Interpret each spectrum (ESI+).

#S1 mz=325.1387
m/z 81.0343 intensidad 12 C5H5O+
m/z 84.0815 intensidad 8 C5H10N+
m/z 86.0971 intensidad 11 C5H12N+
m/z 99.0447 intensidad 6 C5H7O2+
m/z 129.1026 intensidad 5 C6H13N2O+
m/z 143.1182 intensidad 6 C7H15N2O+
m/z 148.1123 intensidad 7 C10H14N+
m/z 150.0552 intensidad 11 C8H8NO2+
m/z 166.0861 intensidad 4 C9H12NO2+
m/z 175.0868 intensidad 6 C10H11N2O+
m/z 191.0818 intensidad 100 C10H11N2O2+
m/z 192.1022 intensidad 4 C11H14NO2+
m/z 307.1264 intensidad 39
m/z 307.1538 intensidad 6
[M+H]+ of C15H20N2O6; best candidate, uncertain: Quinoxalinedione + 2Methyl +, Cc1cc2[nH]c(=O)c(=O)n(CC(O)C(O)C(O)CO)c2cc1C. Eluted at 3.4 min.
Candidates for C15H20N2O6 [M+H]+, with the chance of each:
- Quinoxalinedione + 2Methyl +, Cc1cc2[nH]c(=O)c(=O)n(CC(O)C(O)C(O)CO)c2cc1C (63%)
- other (37%)

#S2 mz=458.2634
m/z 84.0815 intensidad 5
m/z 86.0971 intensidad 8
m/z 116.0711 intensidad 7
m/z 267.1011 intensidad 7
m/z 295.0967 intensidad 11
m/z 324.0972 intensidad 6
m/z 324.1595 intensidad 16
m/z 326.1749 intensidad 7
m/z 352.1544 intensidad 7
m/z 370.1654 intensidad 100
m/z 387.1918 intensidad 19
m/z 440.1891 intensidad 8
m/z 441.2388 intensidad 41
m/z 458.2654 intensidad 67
Precursor loses NH3 to 441.2388. By mass alone: 116.0711 C5H10NO2+, 86.0971 C5H12N+, 84.0815 C5H10N+. Formula candidates: C25H36N3O5+ 0.40. Eluted at 3.4 min.

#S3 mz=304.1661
m/z 118.0502 intensidad 4
m/z 127.0869 intensidad 5 C6H11N2O+
m/z 130.0653 intensidad 3
m/z 132.0809 intensidad 3
m/z 144.0809 intensidad 4 C10H10N+
m/z 146.0602 intensidad 11 C9H8NO+
m/z 159.0918 intensidad 11 C10H11N2+
m/z 170.0602 intensidad 3
m/z 188.0707 intensidad 100 C11H10NO2+
m/z 205.0974 intensidad 70 C11H13N2O2+ loss of C5H9NO
m/z 287.1390 intensidad 6 C16H19N2O3+ loss of NH3
m/z 304.1664 intensidad 18 C16H22N3O3+ precursor
Likely Val-trp, CC(C)C(N)C(=O)NC(Cc1c[nH]c2ccccc12)C(=O)O or a close isomer (C16H21N3O3, [M+H]+). Class: Carboxylic acids and derivatives. Eluted at 3.3 min.
Candidates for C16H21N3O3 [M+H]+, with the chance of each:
- Val-trp, CC(C)C(N)C(=O)NC(Cc1c[nH]c2ccccc12)C(=O)O (24%)
- tryptophylvaline, CC(C)C(NC(=O)C(N)Cc1c[nH]c2ccccc12)C(=O)O (9%)
- other (67%)

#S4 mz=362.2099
m/z 86.0971 intensidad 15 C5H12N+
m/z 116.0711 intensidad 100 C5H10NO2+
m/z 120.0812 intensidad 84 C8H10N+
m/z 146.0813 intensidad 4
m/z 185.1651 intensidad 9 C10H21N2O+
m/z 213.1601 intensidad 4
m/z 219.1495 intensidad 60 C13H19N2O+
m/z 247.1444 intensidad 17 C14H19N2O2+
m/z 257.1058 intensidad 5
m/z 321.0681 intensidad 6
m/z 339.0787 intensidad 9
m/z 344.2046 intensidad 5
m/z 344.2436 intensidad 4
m/z 362.2061 intensidad 36 C19H28N3O4+ precursor
Tentatively Phe-Val-Pro, CC(C)C(NC(=O)C(N)Cc1ccccc1)C(=O)N1CCCC1C(=O)O or a related isomer (C19H27N3O4, [M+H]+). Class: Carboxylic acids and derivatives. Eluted at 3.3 min.
Candidates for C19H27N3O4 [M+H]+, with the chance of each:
- Phe-Val-Pro, CC(C)C(NC(=O)C(N)Cc1ccccc1)C(=O)N1CCCC1C(=O)O (9%)
- Val-Phe-Pro, CC(C)C(N)C(=O)NC(Cc1ccccc1)C(=O)N1CCCC1C(=O)O (7%)
- other (84%)

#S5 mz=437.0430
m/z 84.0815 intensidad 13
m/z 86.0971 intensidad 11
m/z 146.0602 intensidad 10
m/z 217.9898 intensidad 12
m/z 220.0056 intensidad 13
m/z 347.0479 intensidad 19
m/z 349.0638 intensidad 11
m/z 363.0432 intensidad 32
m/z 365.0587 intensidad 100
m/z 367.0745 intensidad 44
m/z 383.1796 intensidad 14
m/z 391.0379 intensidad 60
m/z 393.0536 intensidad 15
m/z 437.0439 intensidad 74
Precursor loses CO2 to 393.0536, CH2O2 to 391.0379, C2H2O3 to 363.0432. By mass alone: 86.0971 C5H12N+, 84.0815 C5H10N+. Eluted at 3.4 min.

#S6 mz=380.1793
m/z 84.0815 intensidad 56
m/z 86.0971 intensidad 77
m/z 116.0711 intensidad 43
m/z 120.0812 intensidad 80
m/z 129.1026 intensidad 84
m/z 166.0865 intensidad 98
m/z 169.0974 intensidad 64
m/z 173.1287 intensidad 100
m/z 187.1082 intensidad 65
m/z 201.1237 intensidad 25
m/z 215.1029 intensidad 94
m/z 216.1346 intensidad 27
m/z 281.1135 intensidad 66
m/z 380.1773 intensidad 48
By mass alone: 173.1287 C8H17N2O2+, 169.0974 C8H13N2O2+, 129.1026 C6H13N2O+, 120.0812 C8H10N+, 116.0711 C5H10NO2+, 86.0971 C5H12N+, 84.0815 C5H10N+. Possible markers: 120.0812 (phenylalanine immonium), 86.0971 (leucine or isoleucine immonium), 84.0815 (lysine or pipecolate immonium). Formula candidates: C16H27N3NaO6+ 0.09. Eluted at 3.5 min.

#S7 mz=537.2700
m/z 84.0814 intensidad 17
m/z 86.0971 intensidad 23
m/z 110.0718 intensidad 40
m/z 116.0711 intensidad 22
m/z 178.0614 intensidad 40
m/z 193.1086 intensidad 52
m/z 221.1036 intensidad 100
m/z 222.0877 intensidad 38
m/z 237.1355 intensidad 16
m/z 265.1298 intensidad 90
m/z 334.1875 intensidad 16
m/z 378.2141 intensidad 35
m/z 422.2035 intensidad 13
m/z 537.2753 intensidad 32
By mass alone: 116.0711 C5H10NO2+, 110.0718 C5H8N3+, 86.0971 C5H12N+, 84.0814 C5H10N+. Possible markers: 110.0718 (histidine immonium), 86.0971 (leucine or isoleucine immonium), 84.0814 (lysine or pipecolate immonium). Eluted at 3.3 min.

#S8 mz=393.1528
m/z 204.0880 intensidad 9
m/z 216.0882 intensidad 100
m/z 230.1037 intensidad 8
m/z 240.0880 intensidad 36
m/z 246.0983 intensidad 7
m/z 258.0986 intensidad 4
m/z 268.0830 intensidad 7
m/z 272.1142 intensidad 6
m/z 300.1093 intensidad 97 C14H14N5O3+ loss of C2H7NO3
m/z 333.1307 intensidad 4 C14H17N6O4+ loss of C2H4O2
m/z 343.1149 intensidad 4
m/z 361.1255 intensidad 8 C15H17N6O5+ loss of CH4O
m/z 375.1412 intensidad 6 C16H19N6O5+ loss of H2O
m/z 393.1533 intensidad 30 C16H21N6O6+ precursor
[M+H]+ of C16H20N6O6; best candidate, uncertain: COC(=O)NC(C(=O)OC)C(O)Cc1c(C)nc2n(C)c3nc[nH]c3c(=O)n12. Class: Carboxylic acids and derivatives. Eluted at 3.3 min.
Candidates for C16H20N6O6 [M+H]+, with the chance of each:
- COC(=O)NC(C(=O)OC)C(O)Cc1c(C)nc2n(C)c3nc[nH]c3c(=O)n12 (66%)
- COC(=O)NC(CC(O)c1c(C)nc2n(C)c3nc[nH]c3c(=O)n12)C(=O)OC (in silico) (3%)
- other (31%)

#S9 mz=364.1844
m/z 98.0218 intensidad 4 C2H5NNaO2+
m/z 138.0528 intensidad 2
m/z 195.0742 intensidad 85 C7H12N2NaO3+
m/z 237.1211 intensidad 38 C10H18N2NaO3+
m/z 267.1315 intensidad 2
m/z 334.1739 intensidad 100 C15H25N3NaO4+ loss of CH2O
m/z 364.1842 intensidad 86 C16H27N3NaO5+ precursor
Ion formula probably C16H27N3NaO5+. Eluted at 3.4 min.

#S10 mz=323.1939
m/z 84.0815 intensidad 14 C5H10N+
m/z 86.0972 intensidad 11 C5H12N+
m/z 105.0703 intensidad 4
m/z 110.0722 intensidad 4
m/z 112.1126 intensidad 12 C7H14N+
m/z 116.0710 intensidad 9 C5H10NO2+
m/z 120.0812 intensidad 10 C8H10N+
m/z 130.0865 intensidad 6 C6H12NO2+
m/z 130.1230 intensidad 100 C7H16NO+
m/z 164.1073 intensidad 38 C10H14NO+
m/z 176.1438 intensidad 5 C12H18N+
m/z 210.0385 intensidad 4
m/z 279.1334 intensidad 13 C12H20N2NaO4+ loss of C3H8
m/z 323.1964 intensidad 63 C15H28N2NaO4+ precursor
C15H28N2NaO4+; most likely C15H28N2O4 as [M+Na]+. No structure assigned. Class: Carboxylic acids and derivatives. Another ion of the same compound would help confirm this. Eluted at 3.4 min.

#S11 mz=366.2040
m/z 84.0451 intensidad 4
m/z 84.0815 intensidad 5 C5H10N+
m/z 86.0971 intensidad 6 C5H12N+
m/z 101.0715 intensidad 13 C4H9N2O+
m/z 116.0711 intensidad 4
m/z 120.0811 intensidad 7 C8H10N+
m/z 128.1074 intensidad 7 C7H14NO+
m/z 129.1026 intensidad 6 C6H13N2O+
m/z 136.0760 intensidad 34 C8H10NO+
m/z 166.0865 intensidad 7 C9H12NO2+
m/z 173.1288 intensidad 100 C8H17N2O2+
m/z 201.1236 intensidad 25 C9H17N2O3+
m/z 207.1131 intensidad 24 C11H15N2O2+
m/z 235.1077 intensidad 5 C12H15N2O3+
Tentatively Thr-Val-Phe, CC(C)C(NC(=O)C(N)C(C)O)C(=O)NC(Cc1ccccc1)C(=O)O or a related isomer (C18H27N3O5, [M+H]+). Class: Polypeptides. Eluted at 3.4 min.
Candidates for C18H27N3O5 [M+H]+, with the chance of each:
- Thr-Val-Phe, CC(C)C(NC(=O)C(N)C(C)O)C(=O)NC(Cc1ccccc1)C(=O)O (58%)
- Val-Thr-Phe, CC(C)C(N)C(=O)NC(C(=O)NC(Cc1ccccc1)C(=O)O)C(C)O (3%)
- other (39%)

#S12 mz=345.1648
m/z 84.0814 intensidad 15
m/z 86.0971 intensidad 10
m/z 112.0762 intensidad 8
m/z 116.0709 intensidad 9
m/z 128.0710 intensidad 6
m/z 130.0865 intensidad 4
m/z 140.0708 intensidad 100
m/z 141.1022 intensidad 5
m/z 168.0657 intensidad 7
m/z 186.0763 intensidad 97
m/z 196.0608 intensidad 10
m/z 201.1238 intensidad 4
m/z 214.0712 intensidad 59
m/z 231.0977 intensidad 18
Formula candidates: C15H25N2O7+ 0.78. Top candidate: [M+H]+ of C15H24N2O7. If C15H25N2O7+: fragment formulas: 231.0977 C9H15N2O5+, 214.0712 C9H12NO5+, 196.0608 C9H10NO4+, 186.0763 C8H12NO4+, 168.0657 C8H10NO3+, 141.1022 C7H13N2O+, 140.0708 C7H10NO2+, 130.0865 C6H12NO2+, 128.0710 C6H10NO2+, 116.0709 C5H10NO2+, 112.0762 C6H10NO+, 86.0971 C5H12N+, 84.0814 C5H10N+. Eluted at 3.5 min.

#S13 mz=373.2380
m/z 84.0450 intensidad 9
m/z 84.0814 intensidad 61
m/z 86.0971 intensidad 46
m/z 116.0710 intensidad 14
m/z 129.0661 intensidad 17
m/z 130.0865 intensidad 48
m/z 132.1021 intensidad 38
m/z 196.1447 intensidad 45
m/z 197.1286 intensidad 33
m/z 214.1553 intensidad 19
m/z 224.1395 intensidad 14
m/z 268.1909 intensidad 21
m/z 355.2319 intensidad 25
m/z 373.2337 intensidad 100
By mass alone: 132.1021 C6H14NO2+, 130.0865 C6H12NO2+, 129.0661 C5H9N2O2+, 116.0710 C5H10NO2+, 86.0971 C5H12N+, 84.0814 C5H10N+, 84.0450 C4H6NO+. Possible markers: 86.0971 (leucine or isoleucine immonium), 84.0814 (lysine or pipecolate immonium), 84.0450 (glutamate or glutamine fragment). Eluted at 3.5 min.

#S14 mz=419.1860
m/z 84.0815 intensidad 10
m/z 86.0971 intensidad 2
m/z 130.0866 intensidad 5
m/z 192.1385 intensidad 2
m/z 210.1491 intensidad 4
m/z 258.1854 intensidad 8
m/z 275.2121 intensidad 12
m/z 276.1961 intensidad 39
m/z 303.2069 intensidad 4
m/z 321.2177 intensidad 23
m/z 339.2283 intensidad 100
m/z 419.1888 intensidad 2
By mass alone: 84.0815 C5H10N+. Formula candidates: C18H31N2O7S+ 0.15. Eluted at 3.5 min.

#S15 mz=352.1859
m/z 84.0814 intensidad 5 C5H10N+
m/z 86.0972 intensidad 4
m/z 87.0559 intensidad 7 C3H7N2O+
m/z 114.0918 intensidad 9 C6H12NO+
m/z 116.0710 intensidad 4
m/z 120.0812 intensidad 14 C8H10N+
m/z 150.0528 intensidad 4
m/z 154.0841 intensidad 9
m/z 159.1130 intensidad 100 C7H15N2O2+
m/z 166.0864 intensidad 14 C9H12NO2+
m/z 187.1080 intensidad 24 C8H15N2O3+
m/z 239.1369 intensidad 26
m/z 253.1543 intensidad 6 C13H21N2O3+ loss of C4H5NO2
m/z 352.1827 intensidad 9
C17H26N3O5+; most likely C17H25N3O5 as [M+H]+. No structure assigned. Class: Polypeptides. Eluted at 3.5 min.
Candidates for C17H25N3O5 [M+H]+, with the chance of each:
- Ser-Val-Phe, CC(C)C(NC(=O)C(N)CO)C(=O)NC(Cc1ccccc1)C(=O)O (24%)
- Val-Ser-Phe, CC(C)C(N)C(=O)NC(CO)C(=O)NC(Cc1ccccc1)C(=O)O (4%)
- other (72%)

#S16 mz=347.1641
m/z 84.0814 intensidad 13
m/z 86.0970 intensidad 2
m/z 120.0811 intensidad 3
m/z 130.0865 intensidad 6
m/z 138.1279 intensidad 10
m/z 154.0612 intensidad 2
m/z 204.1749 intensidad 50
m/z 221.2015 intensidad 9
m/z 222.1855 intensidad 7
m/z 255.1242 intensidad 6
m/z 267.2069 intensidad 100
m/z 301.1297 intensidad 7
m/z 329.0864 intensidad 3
Precursor loses SO3 to 267.2069. Formula candidates: C15H27N2O5S+ 0.53. Top candidate: [M+H]+ of C15H26N2O5S. If C15H27N2O5S+: peaks explained: 267.2069 C15H27N2O2+, 255.1242 C13H19O5+, 222.1855 C14H24NO+, 221.2015 C14H25N2+, 204.1749 C14H22N+, 138.1279 C9H16N+, 130.0865 C6H12NO2+, 84.0814 C5H10N+. Eluted at 3.3 min.

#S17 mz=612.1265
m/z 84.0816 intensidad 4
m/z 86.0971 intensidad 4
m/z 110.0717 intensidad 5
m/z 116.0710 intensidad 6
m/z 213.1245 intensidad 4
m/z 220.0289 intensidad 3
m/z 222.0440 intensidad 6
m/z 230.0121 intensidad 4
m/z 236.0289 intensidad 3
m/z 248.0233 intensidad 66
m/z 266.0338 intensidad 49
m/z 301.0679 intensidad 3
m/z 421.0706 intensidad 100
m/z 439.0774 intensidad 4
By mass alone: 116.0710 C5H10NO2+, 110.0717 C5H8N3+. Eluted at 3.4 min.

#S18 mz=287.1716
m/z 86.0971 intensidad 28 C5H12N+
m/z 100.0762 intensidad 20 C5H10NO+
m/z 128.0709 intensidad 18 C6H10NO2+
m/z 128.0821 intensidad 20 C5H10N3O+
m/z 150.0789 intensidad 20 C8H10N2O+•
m/z 155.0579 intensidad 17 C7H9NO3+•
m/z 156.0771 intensidad 23 C6H10N3O2+
m/z 174.0876 intensidad 90 C6H12N3O3+
m/z 181.1338 intensidad 33 C10H17N2O+
m/z 197.1287 intensidad 26 C10H17N2O2+ loss of C2H6N2O2
m/z 227.1391 intensidad 55 C11H19N2O3+ loss of CH4N2O
m/z 243.1341 intensidad 23 C11H19N2O4+ loss of CH4N2
m/z 269.1281 intensidad 27
m/z 287.1714 intensidad 100 C12H23N4O4+ precursor
C12H23N4O4+; most likely C12H22N4O4 as [M+H]+. No structure assigned. Class: Carboxylic acids and derivatives. Eluted at 3.3 min.

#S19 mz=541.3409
m/z 84.0814 intensidad 6 C5H10N+
m/z 98.0970 intensidad 4 C6H12N+
m/z 112.1125 intensidad 22 C7H14N+
m/z 129.1389 intensidad 18 C7H17N2+
m/z 151.0755 intensidad 6 C9H11O2+
m/z 155.1181 intensidad 5 C8H15N2O+
m/z 191.0705 intensidad 67 C11H11O3+
m/z 206.1176 intensidad 4 C12H16NO2+
m/z 247.1443 intensidad 5 C14H19N2O2+
m/z 248.1283 intensidad 17 C14H18NO3+
m/z 319.2019 intensidad 6 C18H27N2O3+
m/z 362.2439 intensidad 7 C20H32N3O3+
m/z 377.2552 intensidad 12 C20H33N4O3+
m/z 541.3394 intensidad 100 C30H45N4O5+ precursor
C30H45N4O5+; most likely C30H44N4O5 as [M+H]+. No structure assigned. Eluted at 3.5 min.

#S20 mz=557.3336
m/z 84.0815 intensidad 9 C5H10N+
m/z 86.0971 intensidad 6 C5H12N+
m/z 98.0970 intensidad 6 C6H12N+
m/z 112.1126 intensidad 22 C7H14N+
m/z 116.0712 intensidad 8 C5H10NO2+
m/z 129.1390 intensidad 17 C7H17N2+
m/z 151.0758 intensidad 5 C9H11O2+
m/z 191.0706 intensidad 60 C11H11O3+
m/z 247.1445 intensidad 5 C14H19N2O2+
m/z 248.1284 intensidad 15 C14H18NO3+
m/z 319.2036 intensidad 5 C18H27N2O3+
m/z 378.2398 intensidad 5 C20H32N3O4+
m/z 393.2470 intensidad 10 C29H31N+•
m/z 557.3352 intensidad 100 C30H45N4O6+ precursor
Ion formula probably C30H45N4O6+. Eluted at 3.3 min.

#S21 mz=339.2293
m/z 84.0815 intensidad 44 C5H10N+
m/z 86.0971 intensidad 20 C5H12N+
m/z 116.0710 intensidad 11 C5H10NO2+
m/z 130.0867 intensidad 15 C6H12NO2+
m/z 208.0576 intensidad 14
m/z 226.0686 intensidad 25
m/z 258.1858 intensidad 14 C17H24NO+ loss of CH7NO3
m/z 275.1031 intensidad 18
m/z 275.2115 intensidad 13 C17H27N2O+ loss of CH2O2 + H2O
m/z 276.1962 intensidad 90 C17H26NO2+ loss of CH5NO2
m/z 303.1335 intensidad 12
m/z 321.1433 intensidad 17
m/z 321.2188 intensidad 23 C18H29N2O3+ loss of H2O
m/z 339.2291 intensidad 100 C18H31N2O4+ precursor
Ion formula probably C18H31N2O4+. Eluted at 3.5 min.

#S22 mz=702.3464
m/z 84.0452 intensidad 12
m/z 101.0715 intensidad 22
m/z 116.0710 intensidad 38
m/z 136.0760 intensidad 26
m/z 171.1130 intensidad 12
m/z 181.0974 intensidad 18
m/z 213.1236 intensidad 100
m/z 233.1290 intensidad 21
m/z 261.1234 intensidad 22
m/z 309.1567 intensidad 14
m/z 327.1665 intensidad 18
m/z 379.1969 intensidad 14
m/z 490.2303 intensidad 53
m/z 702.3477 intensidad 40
By mass alone: 171.1130 C8H15N2O2+, 136.0760 C8H10NO+, 116.0710 C5H10NO2+, 101.0715 C4H9N2O+, 84.0452 C4H6NO+. Possible markers: 136.0760 (tyrosine immonium). Formula candidates: C39H46F2N5O5+ 0.49. Eluted at 3.4 min.

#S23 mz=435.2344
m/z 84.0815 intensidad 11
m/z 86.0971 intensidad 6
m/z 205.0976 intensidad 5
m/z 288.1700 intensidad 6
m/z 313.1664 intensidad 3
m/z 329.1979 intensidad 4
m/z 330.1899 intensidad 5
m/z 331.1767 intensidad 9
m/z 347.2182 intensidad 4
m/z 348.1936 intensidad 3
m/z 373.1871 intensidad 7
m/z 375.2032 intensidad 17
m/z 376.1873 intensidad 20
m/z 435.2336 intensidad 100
By mass alone: 86.0971 C5H12N+, 84.0815 C5H10N+. Possible markers: 86.0971 (leucine or isoleucine immonium), 84.0815 (lysine or pipecolate immonium). Eluted at 3.5 min.

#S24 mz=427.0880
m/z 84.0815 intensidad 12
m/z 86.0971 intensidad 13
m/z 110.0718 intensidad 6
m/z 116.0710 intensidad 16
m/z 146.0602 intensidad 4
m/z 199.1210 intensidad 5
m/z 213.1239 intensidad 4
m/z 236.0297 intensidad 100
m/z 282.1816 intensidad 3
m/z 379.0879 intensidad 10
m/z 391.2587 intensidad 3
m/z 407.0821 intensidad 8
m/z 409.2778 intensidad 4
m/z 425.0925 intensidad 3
By mass alone: 116.0710 C5H10NO2+, 110.0718 C5H8N3+, 86.0971 C5H12N+, 84.0815 C5H10N+. Formula candidates: C11H19N6O10S+ 0.21. Eluted at 3.4 min.

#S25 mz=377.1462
m/z 84.0815 intensidad 12 C5H10N+
m/z 86.0971 intensidad 17 C5H12N+
m/z 99.0446 intensidad 9 C5H7O2+
m/z 116.0709 intensidad 10 C5H10NO2+
m/z 117.0550 intensidad 13 C5H9O3+
m/z 172.0865 intensidad 7 C10H10N3+
m/z 172.0997 intensidad 9
m/z 200.0940 intensidad 16 C12H12N2O+•
m/z 218.1026 intensidad 44 C9H16NO5+
m/z 243.0878 intensidad 100
m/z 319.1729 intensidad 46
m/z 323.1967 intensidad 9
m/z 359.1798 intensidad 14
m/z 377.1435 intensidad 76 C17H21N4O6+ precursor
Likely Riboflavin, Cc1cc2nc3c(=O)[nH]c(=O)nc-3n(CC(O)C(O)C(O)CO)c2cc1C or a close isomer (C17H20N4O6, [M+H]+). Eluted at 3.5 min.
Candidates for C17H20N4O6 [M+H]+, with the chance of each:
- Riboflavin, Cc1cc2nc3c(=O)[nH]c(=O)nc-3n(CC(O)C(O)C(O)CO)c2cc1C (36%)
- Cc1cc2nc3[nH]c(=O)n(CC(O)C(O)C(O)CO)c(=O)c3nc2cc1C (8%)
- Cc1cccc2c1nc1c(=O)n(C)c(=O)nc-1n2CC(O)C(O)C(O)CO (6%)
- Cc1cc2nc(-c3nnco3)c(=O)n(CC(O)C(O)C(O)CO)c2cc1C (6%)
- other (44%)

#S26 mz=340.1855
m/z 86.0971 intensidad 10 C5H12N+
m/z 108.0448 intensidad 21 C6H6NO+
m/z 120.0810 intensidad 5 C8H10N+
m/z 124.0396 intensidad 10 C6H6NO2+
m/z 126.0553 intensidad 9 C6H8NO2+
m/z 130.0865 intensidad 17 C6H12NO2+
m/z 181.0973 intensidad 100 C9H13N2O2+
m/z 183.1494 intensidad 14 C10H19N2O+
m/z 191.0819 intensidad 5 C10H11N2O2+
m/z 209.0922 intensidad 16 C10H13N2O3+
m/z 211.1442 intensidad 13 C11H19N2O2+
m/z 227.1026 intensidad 6 C10H15N2O4+
m/z 227.1391 intensidad 26 C11H19N2O3+
m/z 322.1706 intensidad 5
C16H26N3O5+; most likely C16H25N3O5 as [M+H]+. No structure assigned. Class: Carboxylic acids and derivatives. Eluted at 3.3 min.

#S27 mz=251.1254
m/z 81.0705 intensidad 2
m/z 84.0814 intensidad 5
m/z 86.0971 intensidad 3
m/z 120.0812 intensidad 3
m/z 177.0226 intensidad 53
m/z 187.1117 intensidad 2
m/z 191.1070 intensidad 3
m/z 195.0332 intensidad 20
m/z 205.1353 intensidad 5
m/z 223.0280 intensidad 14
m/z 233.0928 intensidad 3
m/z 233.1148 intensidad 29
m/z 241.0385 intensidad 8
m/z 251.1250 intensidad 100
C12H20NaO4+; most likely C12H20O4 as [M+Na]+. No structure assigned. Eluted at 3.5 min.

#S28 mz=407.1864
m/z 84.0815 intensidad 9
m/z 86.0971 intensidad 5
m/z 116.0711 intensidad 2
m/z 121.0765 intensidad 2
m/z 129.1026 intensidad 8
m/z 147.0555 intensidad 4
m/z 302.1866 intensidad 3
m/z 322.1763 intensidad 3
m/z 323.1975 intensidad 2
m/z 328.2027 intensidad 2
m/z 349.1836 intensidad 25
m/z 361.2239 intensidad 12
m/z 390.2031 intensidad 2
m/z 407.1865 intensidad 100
By mass alone: 129.1026 C6H13N2O+, 121.0765 C7H9N2+, 116.0711 C5H10NO2+, 86.0971 C5H12N+, 84.0815 C5H10N+. Possible markers: 86.0971 (leucine or isoleucine immonium), 84.0815 (lysine or pipecolate immonium). Eluted at 3.4 min.

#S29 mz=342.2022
m/z 86.0970 intensidad 16 C5H12N+
m/z 112.1125 intensidad 24 C7H14N+
m/z 114.1281 intensidad 5 C7H16N+
m/z 116.0710 intensidad 76 C5H10NO2+
m/z 133.0861 intensidad 5 C6H13O3+
m/z 140.1071 intensidad 5 C8H14NO+
m/z 142.1228 intensidad 30 C8H16NO+
m/z 169.1337 intensidad 7 C9H17N2O+
m/z 173.0922 intensidad 22 C7H13N2O3+
m/z 199.1442 intensidad 100 C10H19N2O2+
m/z 199.1806 intensidad 9 C11H23N2O+
m/z 227.1391 intensidad 63 C11H19N2O3+
m/z 255.1704 intensidad 78 C13H23N2O3+ loss of C3H5NO2
m/z 342.2021 intensidad 28 C16H28N3O5+ precursor
C16H28N3O5+; most likely C16H27N3O5 as [M+H]+. No structure assigned. Eluted at 3.4 min.

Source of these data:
Species: Mus musculus
Instrument: Q Exactive
Study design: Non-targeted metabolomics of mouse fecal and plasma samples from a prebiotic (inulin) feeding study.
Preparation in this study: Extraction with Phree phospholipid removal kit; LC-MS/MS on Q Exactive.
Treatment: inulin prebiotic
Material: feces
Extract: Phree phospholipid removal kit
Data set: Plasma and Fecal Samples
Tags: metabolomics, plasma
Accession: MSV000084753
